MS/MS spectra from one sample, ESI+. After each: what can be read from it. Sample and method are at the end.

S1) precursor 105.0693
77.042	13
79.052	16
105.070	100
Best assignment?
The ion is C8H9+. This scan alone may not settle the call. RT = 3.8 min

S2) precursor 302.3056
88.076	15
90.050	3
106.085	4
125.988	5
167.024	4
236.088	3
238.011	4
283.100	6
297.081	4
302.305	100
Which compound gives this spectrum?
The ion is C18H40NO2+. RT = 3.9 min

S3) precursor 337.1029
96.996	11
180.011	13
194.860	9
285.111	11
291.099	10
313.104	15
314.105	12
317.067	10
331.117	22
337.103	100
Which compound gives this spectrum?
Best ion formula, uncertain: C18H18NaO5+. This ion alone may not settle the call. RT = 4.2 min

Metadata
MS platform: maXis
Study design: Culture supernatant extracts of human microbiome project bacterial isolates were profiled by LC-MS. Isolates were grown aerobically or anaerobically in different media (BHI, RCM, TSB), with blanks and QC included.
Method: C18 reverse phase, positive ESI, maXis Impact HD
Run type: blank
Title: HMP cultures full set
Tags: bacteria, cultures, gut
